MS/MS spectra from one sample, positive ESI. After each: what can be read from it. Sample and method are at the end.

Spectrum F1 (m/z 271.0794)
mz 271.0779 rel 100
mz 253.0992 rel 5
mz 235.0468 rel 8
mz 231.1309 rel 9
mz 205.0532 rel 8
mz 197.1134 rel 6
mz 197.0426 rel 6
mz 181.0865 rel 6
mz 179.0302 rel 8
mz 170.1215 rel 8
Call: Tentative composition C10H16NaO7+. Another ion of the same compound would help confirm this. Elutes at 2.8 min.

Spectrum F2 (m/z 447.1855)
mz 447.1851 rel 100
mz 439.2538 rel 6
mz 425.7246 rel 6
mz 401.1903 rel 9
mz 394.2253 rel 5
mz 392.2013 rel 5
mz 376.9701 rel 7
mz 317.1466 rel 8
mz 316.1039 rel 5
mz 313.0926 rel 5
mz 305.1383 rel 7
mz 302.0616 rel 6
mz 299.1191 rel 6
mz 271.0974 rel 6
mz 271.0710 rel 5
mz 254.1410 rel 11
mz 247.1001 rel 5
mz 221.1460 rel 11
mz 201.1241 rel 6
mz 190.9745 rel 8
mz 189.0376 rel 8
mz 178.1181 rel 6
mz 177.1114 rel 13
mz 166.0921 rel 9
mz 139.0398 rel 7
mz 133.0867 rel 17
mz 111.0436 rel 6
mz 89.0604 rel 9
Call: Tentative composition C20H31O11+. A better scan would help confirm this. Elutes at 3.5 min.

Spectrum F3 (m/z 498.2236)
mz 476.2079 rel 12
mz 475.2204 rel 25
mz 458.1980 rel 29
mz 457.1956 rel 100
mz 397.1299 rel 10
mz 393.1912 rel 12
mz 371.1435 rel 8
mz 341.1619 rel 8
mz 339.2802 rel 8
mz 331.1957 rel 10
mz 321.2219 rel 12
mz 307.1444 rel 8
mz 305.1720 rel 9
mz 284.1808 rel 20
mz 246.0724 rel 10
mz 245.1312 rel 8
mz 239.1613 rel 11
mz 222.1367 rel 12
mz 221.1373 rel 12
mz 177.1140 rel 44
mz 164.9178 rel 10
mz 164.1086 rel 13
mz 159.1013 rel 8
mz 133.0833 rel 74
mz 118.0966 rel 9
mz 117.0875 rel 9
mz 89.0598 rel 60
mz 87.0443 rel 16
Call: By mass alone: 118.0966 C4H12N3O+, 89.0598 C4H9O2+, 87.0443 C4H7O2+. Elutes at 4.3 min.

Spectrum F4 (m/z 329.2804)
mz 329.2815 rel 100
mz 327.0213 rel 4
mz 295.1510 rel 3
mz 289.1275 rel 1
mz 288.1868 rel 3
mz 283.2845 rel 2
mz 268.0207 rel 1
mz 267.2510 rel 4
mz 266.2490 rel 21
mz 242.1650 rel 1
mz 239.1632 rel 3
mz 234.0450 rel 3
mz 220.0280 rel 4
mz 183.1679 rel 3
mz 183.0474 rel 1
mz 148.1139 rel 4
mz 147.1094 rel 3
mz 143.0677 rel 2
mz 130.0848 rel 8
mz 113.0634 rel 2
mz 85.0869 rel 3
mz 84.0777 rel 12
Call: Tentatively Lys-C12:0, CCCCCCCCCCCC(=O)NC(CCCCN)C(=O)O or a related isomer (C18H36N2O3, [M+H]+). Elutes at 4.7 min.

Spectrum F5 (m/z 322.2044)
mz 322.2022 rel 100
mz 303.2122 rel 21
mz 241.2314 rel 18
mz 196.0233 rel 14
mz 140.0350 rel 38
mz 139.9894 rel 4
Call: Ion formula C15H32NO4S+; adduct and structure open. A better scan would help confirm this. Elutes at 4.9 min.

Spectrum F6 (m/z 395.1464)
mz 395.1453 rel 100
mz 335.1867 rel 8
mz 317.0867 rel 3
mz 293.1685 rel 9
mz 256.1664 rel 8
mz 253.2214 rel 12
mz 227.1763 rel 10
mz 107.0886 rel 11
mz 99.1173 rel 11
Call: Tentative composition C21H24NaO6+. A better scan would help confirm this. Elutes at 4.9 min.

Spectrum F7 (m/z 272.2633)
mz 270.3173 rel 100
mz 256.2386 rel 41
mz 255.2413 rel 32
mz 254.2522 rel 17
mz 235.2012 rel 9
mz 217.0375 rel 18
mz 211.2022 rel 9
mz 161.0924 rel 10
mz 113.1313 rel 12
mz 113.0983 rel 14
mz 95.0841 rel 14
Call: Precursor loses H2O to 254.2522. Elutes at 6.1 min.

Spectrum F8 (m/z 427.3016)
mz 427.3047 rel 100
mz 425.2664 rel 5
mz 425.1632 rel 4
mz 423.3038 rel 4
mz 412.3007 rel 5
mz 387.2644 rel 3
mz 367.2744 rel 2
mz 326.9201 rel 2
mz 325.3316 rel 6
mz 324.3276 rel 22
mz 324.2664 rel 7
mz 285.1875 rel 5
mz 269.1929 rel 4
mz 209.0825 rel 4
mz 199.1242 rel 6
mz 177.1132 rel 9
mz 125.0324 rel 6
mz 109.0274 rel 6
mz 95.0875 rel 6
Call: Tentative composition C22H44NaO6+. Another ion of the same compound would help confirm this. Elutes at 6.5 min.

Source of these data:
Species: Homo sapiens
MS platform: maXis
Preparation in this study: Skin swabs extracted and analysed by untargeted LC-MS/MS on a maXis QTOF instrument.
Clinical group: healthy
Material: skin swab
Project: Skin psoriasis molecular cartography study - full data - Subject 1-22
Keywords: Skin, Psoriasis
